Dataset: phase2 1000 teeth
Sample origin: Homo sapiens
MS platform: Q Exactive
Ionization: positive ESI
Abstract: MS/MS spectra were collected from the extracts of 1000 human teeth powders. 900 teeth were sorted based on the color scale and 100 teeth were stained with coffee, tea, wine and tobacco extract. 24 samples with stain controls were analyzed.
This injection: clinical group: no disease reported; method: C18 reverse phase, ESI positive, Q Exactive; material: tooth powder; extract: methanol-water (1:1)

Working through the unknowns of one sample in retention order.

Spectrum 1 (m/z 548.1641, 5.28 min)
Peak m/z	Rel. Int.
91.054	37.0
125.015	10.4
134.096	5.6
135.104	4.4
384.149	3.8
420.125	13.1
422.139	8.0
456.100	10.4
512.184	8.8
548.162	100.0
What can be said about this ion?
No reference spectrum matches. No formula scored well. By mass alone: 134.096 C9H12N+, 91.054 C7H7+.

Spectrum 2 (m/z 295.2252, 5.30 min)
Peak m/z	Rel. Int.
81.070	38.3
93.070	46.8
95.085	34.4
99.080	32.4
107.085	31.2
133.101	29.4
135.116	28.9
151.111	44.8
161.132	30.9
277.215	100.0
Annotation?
Tentatively the lipid FA 18:3;O (C18H30O3, [M+H]+).
Fragment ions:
277.215: C18H29O2+ (H2O lost)
161.132: C12H17+
151.111: C10H15O+
135.116: C10H15+
133.101: C10H13+
107.085: C8H11+
99.080: C6H11O+
95.085: C7H11+
93.070: C7H9+
81.070: C6H9+

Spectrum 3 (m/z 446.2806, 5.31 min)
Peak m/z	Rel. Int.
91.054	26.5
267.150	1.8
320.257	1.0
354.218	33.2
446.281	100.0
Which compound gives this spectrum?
Tentatively Strepthonium A, CC(C)(C)CC(C)(C)c1ccc(OCCOCC[N+](C)(C)Cc2ccccc2)c(Cl)c1 (C27H41ClNO2, [M]+).
Fragment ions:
446.281: C27H41ClNO2+ precursor
354.218: C20H33ClNO2+ (C7H8 lost)
267.150: C16H24ClO+
91.054: C7H7+
Candidates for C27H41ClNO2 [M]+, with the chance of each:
0.65 Strepthonium A, CC(C)(C)CC(C)(C)c1ccc(OCCOCC[N+](C)(C)Cc2ccccc2)c(Cl)c1
0.35 none of these

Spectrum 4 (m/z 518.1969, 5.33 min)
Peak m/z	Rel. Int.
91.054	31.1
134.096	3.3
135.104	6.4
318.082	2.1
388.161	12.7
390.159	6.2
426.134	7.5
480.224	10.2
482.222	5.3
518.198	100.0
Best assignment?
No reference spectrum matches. No formula scored well. Losses from the precursor: HCl to 482.222. By mass alone: 134.096 C9H12N+, 91.054 C7H7+.

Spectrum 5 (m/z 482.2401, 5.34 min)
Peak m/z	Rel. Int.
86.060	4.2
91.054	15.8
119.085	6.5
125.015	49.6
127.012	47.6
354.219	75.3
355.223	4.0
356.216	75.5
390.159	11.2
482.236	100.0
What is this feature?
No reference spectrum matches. No formula scored well. By mass alone: 119.085 C9H11+, 91.054 C7H7+, 86.060 C4H8NO+.

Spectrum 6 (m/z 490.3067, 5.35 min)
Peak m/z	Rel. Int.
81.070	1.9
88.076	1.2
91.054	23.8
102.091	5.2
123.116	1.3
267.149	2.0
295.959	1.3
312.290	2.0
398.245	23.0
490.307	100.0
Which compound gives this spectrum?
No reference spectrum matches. Candidate ion formulas, none certain: C28H45NO4P+, score 0.30. By mass alone: 123.116 C9H15+, 102.091 C5H12NO+, 91.054 C7H7+, 81.070 C6H9+.

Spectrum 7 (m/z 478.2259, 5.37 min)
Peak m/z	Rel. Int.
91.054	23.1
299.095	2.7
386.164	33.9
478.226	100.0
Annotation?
Ion formula probably C34H28N3+.
Fragment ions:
478.226: C34H28N3+ precursor
386.164: C27H20N3+ (C7H8 lost)
91.054: C7H7+
Candidates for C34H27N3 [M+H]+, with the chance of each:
0.10 Nc1c2c(nc3c1c(-c1ccccc1)c(-c1ccccc1)n3Cc1ccccc1)-c1ccccc1CC2
0.90 none of these

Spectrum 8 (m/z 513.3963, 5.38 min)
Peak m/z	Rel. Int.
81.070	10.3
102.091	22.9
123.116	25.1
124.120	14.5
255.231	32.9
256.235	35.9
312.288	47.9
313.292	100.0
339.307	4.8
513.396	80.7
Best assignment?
Ion formula probably C29H54NO6+. What was isolated is the M+1 isotope of that ion.

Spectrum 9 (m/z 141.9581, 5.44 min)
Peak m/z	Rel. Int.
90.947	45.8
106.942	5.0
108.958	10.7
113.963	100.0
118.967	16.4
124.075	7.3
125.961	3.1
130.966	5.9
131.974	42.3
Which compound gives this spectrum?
Reads as inorganic or metal-containing ion.

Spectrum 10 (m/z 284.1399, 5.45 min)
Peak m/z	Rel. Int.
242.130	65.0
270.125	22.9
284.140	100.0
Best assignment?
Ion formula probably C15H23ClNO2+.
Fragment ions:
284.140: C15H23ClNO2+ precursor
270.125: C14H21ClNO2+ (CH2 lost)
242.130: C13H21ClNO+ (C2H2O lost)

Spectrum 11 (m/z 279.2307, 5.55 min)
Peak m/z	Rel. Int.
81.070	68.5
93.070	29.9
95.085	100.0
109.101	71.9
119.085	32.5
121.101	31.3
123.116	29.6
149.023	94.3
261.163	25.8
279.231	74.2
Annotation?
The ion is C18H31O2+.
Fragment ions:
279.231: C18H31O2+ precursor
123.116: C9H15+
121.101: C9H13+
119.085: C9H11+
109.101: C8H13+
95.085: C7H11+
93.070: C7H9+
81.070: C6H9+

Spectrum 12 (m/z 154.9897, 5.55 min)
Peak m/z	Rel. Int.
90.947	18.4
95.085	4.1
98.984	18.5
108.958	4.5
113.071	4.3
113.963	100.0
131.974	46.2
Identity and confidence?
Reads as inorganic or metal-containing ion.

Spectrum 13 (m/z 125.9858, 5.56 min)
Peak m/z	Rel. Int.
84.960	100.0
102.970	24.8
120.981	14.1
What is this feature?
Probably not a sample metabolite as such: calcium adduct ion, CaC3H4NO2+.

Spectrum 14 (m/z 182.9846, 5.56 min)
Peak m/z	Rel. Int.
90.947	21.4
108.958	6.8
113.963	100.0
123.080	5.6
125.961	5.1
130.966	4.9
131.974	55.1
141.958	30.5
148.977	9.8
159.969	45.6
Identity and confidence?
Reads as inorganic or metal-containing ion.

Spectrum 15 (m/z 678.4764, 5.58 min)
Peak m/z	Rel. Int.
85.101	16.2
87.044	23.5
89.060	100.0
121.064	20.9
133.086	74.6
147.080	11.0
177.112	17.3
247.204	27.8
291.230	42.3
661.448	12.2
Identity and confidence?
[M+NH4]+ of C35H64O11; a weak lead is CCCCCCCCCc1ccc(OCCOCCOCCOCCOCCOCCOCCOCCOCCOCCO)cc1 or something close to it.
Fragment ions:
661.448: C35H65O11+ (NH3 lost)
291.230: C19H31O2+
247.204: C17H27O+
177.112: C8H17O4+
147.080: C10H11O+
133.086: C6H13O3+
121.064: C8H9O+
89.060: C4H9O2+
87.044: C4H7O2+
85.101: C6H13+
Candidates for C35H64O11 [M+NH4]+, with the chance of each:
0.18 CCCCCCCCCc1ccc(OCCOCCOCCOCCOCCOCCOCCOCCOCCOCCO)cc1
0.14 CCCCCCC(C)(C)c1ccc(OCCOCCOCCOCCOCCOCCOCCOCCOCCOCCO)cc1
0.06 CC(C)CC(C)CC(C)c1ccc(OCCOCCOCCOCCOCCOCCOCCOCCOCCOCCO)cc1
0.62 none of these

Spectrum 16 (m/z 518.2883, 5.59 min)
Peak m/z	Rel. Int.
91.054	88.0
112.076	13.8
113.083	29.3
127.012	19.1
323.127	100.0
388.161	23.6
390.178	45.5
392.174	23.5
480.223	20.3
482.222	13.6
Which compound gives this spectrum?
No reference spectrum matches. No formula scored well. By mass alone: 112.076 C6H10NO+, 91.054 C7H7+.

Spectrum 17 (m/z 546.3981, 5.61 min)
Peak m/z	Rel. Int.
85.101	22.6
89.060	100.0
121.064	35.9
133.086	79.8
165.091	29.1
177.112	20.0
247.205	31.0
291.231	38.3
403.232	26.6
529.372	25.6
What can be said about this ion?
[M+NH4]+ of C29H52O8; a weak lead is CCCCCCCCCc1ccc(OCCOCCOCCOCCOCCOCCOCCO)cc1 or something close to it.
Fragment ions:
529.372: C29H53O8+ (NH3 lost)
403.232: C20H35O8+
291.231: C19H31O2+
247.205: C17H27O+
165.091: C10H13O2+
121.064: C8H9O+
85.101: C6H13+
Candidates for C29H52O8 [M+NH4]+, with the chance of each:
0.22 CCCCCCCCCc1ccc(OCCOCCOCCOCCOCCOCCOCCO)cc1
0.18 CCCCCCC(C)(C)c1ccc(OCCOCCOCCOCCOCCOCCOCCO)cc1
0.60 none of these

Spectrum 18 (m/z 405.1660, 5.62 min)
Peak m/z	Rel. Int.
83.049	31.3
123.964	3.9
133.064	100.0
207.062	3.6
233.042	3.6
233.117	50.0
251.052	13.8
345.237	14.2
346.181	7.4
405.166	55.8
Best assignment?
Ion formula probably C23H26NaO5+. This scan alone may not settle the call.
Fragment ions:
405.166: C23H26NaO5+ precursor
233.117: C14H17O3+
133.064: C9H9O+
83.049: C5H7O+
Candidates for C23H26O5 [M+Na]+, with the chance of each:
0.13 COc1ccc(C2CC(=O)c3c(OC)cc(OC)c(CC=C(C)C)c3O2)cc1
0.87 none of these

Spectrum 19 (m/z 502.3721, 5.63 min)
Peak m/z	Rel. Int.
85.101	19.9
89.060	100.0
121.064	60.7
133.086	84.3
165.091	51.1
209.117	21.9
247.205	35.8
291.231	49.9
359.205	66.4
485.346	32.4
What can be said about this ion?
[M+NH4]+ of C27H48O7; a weak lead is CCCCCCCCCc1ccc(OCCOCCOCCOCCOCCOCCO)cc1 or something close to it.
Fragment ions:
485.346: C27H49O7+ (NH3 lost)
359.205: C18H31O7+
247.205: C17H27O+
209.117: C12H17O3+
165.091: C10H13O2+
121.064: C8H9O+
85.101: C6H13+
Candidates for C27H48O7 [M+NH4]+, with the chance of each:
0.21 CCCCCCC(C)(C)c1ccc(OCCOCCOCCOCCOCCOCCO)cc1
0.14 CCCCCCCCCc1ccc(OCCOCCOCCOCCOCCOCCO)cc1
0.65 none of these

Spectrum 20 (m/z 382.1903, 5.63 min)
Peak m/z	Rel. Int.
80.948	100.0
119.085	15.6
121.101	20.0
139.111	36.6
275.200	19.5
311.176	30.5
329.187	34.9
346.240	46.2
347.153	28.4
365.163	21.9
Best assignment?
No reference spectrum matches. No formula scored well. Losses from the precursor: NH3 to 365.163, H2O + NH3 to 347.153. By mass alone: 121.101 C9H13+, 119.085 C9H11+.

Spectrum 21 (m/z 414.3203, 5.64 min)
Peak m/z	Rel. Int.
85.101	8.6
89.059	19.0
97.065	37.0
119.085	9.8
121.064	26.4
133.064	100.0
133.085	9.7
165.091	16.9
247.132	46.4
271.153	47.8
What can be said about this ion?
Ion C23H44NO5+, likely [M+NH4]+ of C23H40O5; structure open. Class: Phenol ethers.
Fragment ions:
271.153: C14H23O5+
165.091: C10H13O2+
133.064: C9H9O+
121.064: C8H9O+
119.085: C9H11+
97.065: C6H9O+
85.101: C6H13+
Candidates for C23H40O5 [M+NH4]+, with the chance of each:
0.28 nonoxynol 4, CCCCCCCCCc1ccc(OCCOCCOCCOCCO)cc1
0.24 CCCCCCC(C)(C)c1ccc(OCCOCCOCCOCCO)cc1
0.48 none of these

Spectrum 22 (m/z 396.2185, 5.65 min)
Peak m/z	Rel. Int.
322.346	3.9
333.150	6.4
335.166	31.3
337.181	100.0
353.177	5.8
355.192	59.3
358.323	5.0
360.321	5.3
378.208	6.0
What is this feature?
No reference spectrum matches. Candidate ion formulas, none certain: C21H34NO4S+, score 0.89. Assuming C21H34NO4S+: main product ions: 378.208 C21H32NO3S+, 355.192 C19H31O4S+, 353.177 C19H29O4S+, 337.181 C19H29O3S+, 335.166 C19H27O3S+, 333.150 C19H25O3S+.

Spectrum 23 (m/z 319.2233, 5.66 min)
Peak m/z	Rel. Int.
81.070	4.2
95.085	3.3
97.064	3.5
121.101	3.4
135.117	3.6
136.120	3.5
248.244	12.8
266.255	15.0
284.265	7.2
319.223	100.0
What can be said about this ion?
Ion formula probably C18H32NaO3+. This scan alone may not settle the call.

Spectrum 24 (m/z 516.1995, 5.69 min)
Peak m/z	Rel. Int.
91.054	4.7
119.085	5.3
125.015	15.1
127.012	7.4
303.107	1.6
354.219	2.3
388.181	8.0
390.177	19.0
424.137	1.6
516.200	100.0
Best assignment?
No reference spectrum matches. No formula scored well. By mass alone: 119.085 C9H11+, 91.054 C7H7+.

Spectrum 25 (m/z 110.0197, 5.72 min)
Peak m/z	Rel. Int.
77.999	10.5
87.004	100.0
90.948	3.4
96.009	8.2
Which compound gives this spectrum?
Probably not a sample metabolite as such: magnesium adduct ion, MgC2H4N3O+. This scan alone may not settle the call.

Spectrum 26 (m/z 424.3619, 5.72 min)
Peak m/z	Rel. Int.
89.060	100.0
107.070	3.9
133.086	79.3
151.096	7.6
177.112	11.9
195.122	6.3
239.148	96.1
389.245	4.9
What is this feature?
[M+NH4]+ of C22H46O6; probably Laureth-5, CCCCCCCCCCCCOCCOCCOCCOCCOCCO or a near isomer.
Fragment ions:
239.148: C10H23O6+
195.122: C8H19O5+
151.096: C6H15O4+
Candidates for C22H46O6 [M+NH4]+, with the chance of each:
0.49 Laureth-5, CCCCCCCCCCCCOCCOCCOCCOCCOCCO
0.17 CCCCCCCCCCC(C)OCCOCCOCCOCCOCCO
0.09 CCCCCCCCCC(CC)OCCOCCOCCOCCOCCO
0.04 CCCCCCCC(CCCC)OCCOCCOCCOCCOCCO
0.21 none of these

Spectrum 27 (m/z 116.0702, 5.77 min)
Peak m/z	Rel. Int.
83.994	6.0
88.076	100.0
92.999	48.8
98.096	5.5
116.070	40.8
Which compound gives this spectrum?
Ion C5H10NO2+, likely [M+H]+ of C5H9NO2; structure open. This scan alone may not settle the call.
Fragment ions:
116.070: C5H10NO2+ precursor
88.076: C4H10NO+ (CO lost)
Candidates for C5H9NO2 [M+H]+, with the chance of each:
0.11 N-Formylmorpholine, O=CN1CCOCC1
0.89 none of these

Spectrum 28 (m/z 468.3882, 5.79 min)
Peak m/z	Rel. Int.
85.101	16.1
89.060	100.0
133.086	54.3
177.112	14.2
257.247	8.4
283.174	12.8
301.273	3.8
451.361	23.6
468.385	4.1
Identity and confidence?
Ion C24H54NO7+, likely [M+NH4]+ of C24H50O7; structure open.
Fragment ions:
468.385: C24H54NO7+ precursor
451.361: C24H51O7+ (NH3 lost)
283.174: C12H27O7+
257.247: C16H33O2+
85.101: C6H13+
Candidates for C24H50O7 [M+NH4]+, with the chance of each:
0.38 Hexaethylene glycol monododecyl ether, CCCCCCCCCCCCOCCOCCOCCOCCOCCOCCO
0.05 CCCCCCCCCCC(C)OCCOCCOCCOCCOCCOCCO (in silico)
0.57 none of these

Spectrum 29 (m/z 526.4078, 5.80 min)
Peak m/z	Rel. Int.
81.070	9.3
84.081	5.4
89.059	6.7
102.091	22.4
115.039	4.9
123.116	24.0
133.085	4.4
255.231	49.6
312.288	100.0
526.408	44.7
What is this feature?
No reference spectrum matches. Candidate ion formulas, none certain: C30H56NO6+, score 0.89. Assuming C30H56NO6+: assigned ions: 312.288 C19H38NO2+, 255.231 C16H31O2+, 123.116 C9H15+, 115.039 C5H7O3+, 81.070 C6H9+.

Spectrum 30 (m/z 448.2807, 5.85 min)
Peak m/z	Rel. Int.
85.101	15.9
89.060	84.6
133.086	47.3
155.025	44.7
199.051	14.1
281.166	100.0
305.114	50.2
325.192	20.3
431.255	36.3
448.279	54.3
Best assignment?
Ion C23H43ClNO5+, likely [M+NH4]+ of C23H39ClO5; structure open.
Fragment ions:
448.279: C23H43ClNO5+ precursor
431.255: C23H40ClO5+ (NH3 lost)
305.114: C14H22ClO5+
199.051: C10H12ClO2+
155.025: C8H8ClO+
85.101: C6H13+

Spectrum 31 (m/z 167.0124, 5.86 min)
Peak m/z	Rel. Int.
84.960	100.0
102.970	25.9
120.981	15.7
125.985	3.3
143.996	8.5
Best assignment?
Reads as inorganic or metal-containing ion.

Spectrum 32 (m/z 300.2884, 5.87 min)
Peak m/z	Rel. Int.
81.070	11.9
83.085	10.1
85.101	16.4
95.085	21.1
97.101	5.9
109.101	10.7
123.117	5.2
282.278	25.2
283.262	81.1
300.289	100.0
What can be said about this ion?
[M+H]+ of C18H37NO2; probably Palmitoylethanolamide, CCCCCCCCCCCCCCCC(=O)NCCO or a near isomer.
Fragment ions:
300.289: C18H38NO2+ precursor
283.262: C18H35O2+ (NH3 lost)
282.278: C18H36NO+ (H2O lost)
123.117: C9H15+
109.101: C8H13+
97.101: C7H13+
95.085: C7H11+
85.101: C6H13+
83.085: C6H11+
81.070: C6H9+
Candidates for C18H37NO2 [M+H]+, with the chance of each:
0.76 Palmitoylethanolamide, CCCCCCCCCCCCCCCC(=O)NCCO
0.04 2-aminoethyl hexadecanoate, CCCCCCCCCCCCCCCC(=O)OCCN
0.20 none of these

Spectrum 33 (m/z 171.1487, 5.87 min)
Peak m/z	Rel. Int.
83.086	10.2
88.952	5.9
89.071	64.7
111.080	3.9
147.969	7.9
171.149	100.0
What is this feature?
Ion C9H19N2O+, likely [M+H]+ of C9H18N2O; structure open.
Fragment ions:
171.149: C9H19N2O+ precursor
111.080: C7H11O+ (C2H8N2 lost)
89.071: C3H9N2O+ (C6H10 lost)
83.086: C6H11+ (C3H8N2O lost)

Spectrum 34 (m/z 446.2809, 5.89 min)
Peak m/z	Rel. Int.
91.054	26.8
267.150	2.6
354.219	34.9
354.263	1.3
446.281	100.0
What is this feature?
Tentatively Strepthonium A, CC(C)(C)CC(C)(C)c1ccc(OCCOCC[N+](C)(C)Cc2ccccc2)c(Cl)c1 (C27H41ClNO2, [M]+).
Fragment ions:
446.281: C27H41ClNO2+ precursor
354.219: C20H33ClNO2+ (C7H8 lost)
267.150: C16H24ClO+
91.054: C7H7+
Candidates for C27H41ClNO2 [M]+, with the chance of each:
0.65 Strepthonium A, CC(C)(C)CC(C)(C)c1ccc(OCCOCC[N+](C)(C)Cc2ccccc2)c(Cl)c1
0.35 none of these
